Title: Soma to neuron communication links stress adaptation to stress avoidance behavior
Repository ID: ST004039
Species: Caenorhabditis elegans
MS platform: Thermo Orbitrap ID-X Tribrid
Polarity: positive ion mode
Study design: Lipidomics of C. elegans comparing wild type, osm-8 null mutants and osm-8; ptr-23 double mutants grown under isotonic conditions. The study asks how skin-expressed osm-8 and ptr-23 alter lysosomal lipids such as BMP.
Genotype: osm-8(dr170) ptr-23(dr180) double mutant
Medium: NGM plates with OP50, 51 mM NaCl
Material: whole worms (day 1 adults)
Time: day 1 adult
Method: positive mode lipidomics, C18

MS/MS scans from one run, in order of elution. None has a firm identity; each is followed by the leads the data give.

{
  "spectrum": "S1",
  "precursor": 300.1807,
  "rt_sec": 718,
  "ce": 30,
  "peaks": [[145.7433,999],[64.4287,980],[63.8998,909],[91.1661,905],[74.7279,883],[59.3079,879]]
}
Ion formula C15H26NO5+; adduct and structure open. Another ion of the same compound would help confirm this. Some main peaks are unassigned, so the spectrum may be mixed.

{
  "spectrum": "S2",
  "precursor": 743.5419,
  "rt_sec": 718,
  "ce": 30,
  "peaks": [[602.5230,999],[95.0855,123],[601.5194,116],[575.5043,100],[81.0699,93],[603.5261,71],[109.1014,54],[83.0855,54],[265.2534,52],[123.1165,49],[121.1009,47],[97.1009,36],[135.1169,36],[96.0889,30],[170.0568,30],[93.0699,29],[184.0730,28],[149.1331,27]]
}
Ion formula C41H77NO8P+; adduct and structure open. What was isolated is the M+1 isotope of that ion.

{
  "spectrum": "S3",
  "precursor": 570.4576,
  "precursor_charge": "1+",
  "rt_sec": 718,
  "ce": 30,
  "peaks": [[133.0859,999,"C6H13O3+"],[89.0597,876,"C4H9O2+"],[499.4884,359],[72.9103,348],[177.1113,337,"C8H17O4+"],[216.9728,293]]
}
Likely formula C29H60O9 ([M+NH4]+, ion C29H64NO9+). (p = 0.89).
Possible structures for C29H60O9 [M+NH4]+ (probability): CCCCCCCCCCCCCOCCOCCOCCOCCOCCOCCOCCOCCO 0.30 | CC(C)CCCCCCCCCCOCCOCCOCCOCCOCCOCCOCCOCCO 0.05 | CCCCCCCCCCCCOCC(C)OCCOCCOCCOCCOCCOCCOCCO 0.04 | not listed 0.61

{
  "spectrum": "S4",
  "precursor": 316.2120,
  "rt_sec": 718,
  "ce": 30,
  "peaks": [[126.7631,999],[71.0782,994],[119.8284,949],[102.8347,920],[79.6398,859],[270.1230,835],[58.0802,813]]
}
Ion formula probably C16H30NO5+. This scan alone may not settle the call. Some main peaks are unassigned, so the spectrum may be mixed. The spectrum may be mixed.

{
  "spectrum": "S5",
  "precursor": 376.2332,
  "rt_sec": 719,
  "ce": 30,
  "peaks": [[99.0439,999,"C5H7O2+"],[88.1119,756,"C5H14N+"],[319.7774,684],[89.9395,617]]
}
Ion formula probably C18H34NO7+. This scan alone may not settle the call. (p = 0.85)

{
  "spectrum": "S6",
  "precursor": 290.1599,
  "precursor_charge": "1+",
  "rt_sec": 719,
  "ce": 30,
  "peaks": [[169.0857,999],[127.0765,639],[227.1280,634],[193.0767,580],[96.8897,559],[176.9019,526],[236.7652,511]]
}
Ion formula C13H24NO6+; adduct and structure open. This scan alone may not settle the call.

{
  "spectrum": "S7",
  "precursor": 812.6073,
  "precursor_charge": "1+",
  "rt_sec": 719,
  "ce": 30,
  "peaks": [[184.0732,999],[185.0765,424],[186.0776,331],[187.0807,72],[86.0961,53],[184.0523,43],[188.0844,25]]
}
Lipid PC 38:4 (C46H84NO8P, [M+H]+); chains and positions are not fixed. What was isolated is the M+2 isotope of that ion. (p = 0.91)

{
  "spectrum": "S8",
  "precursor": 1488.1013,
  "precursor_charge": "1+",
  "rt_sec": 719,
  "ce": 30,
  "peaks": [[184.0732,999,"C5H15NO4P+"],[772.5854,57],[184.0520,30],[810.6024,26],[1275.2587,24],[338.1787,22],[198.2078,18],[553.8374,17],[152.9020,17]]
}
[2M+H]+ of C41H78NO8P; a weak lead is CCCCCCC=CCCCCCCCC(=O)OCC(COP(=O)(O)OCCN(C)C)OC(=O)CCCCCCCCC=CCCCCCCC or something close to it. Another ion of the same compound would help confirm this. (p = 0.52)
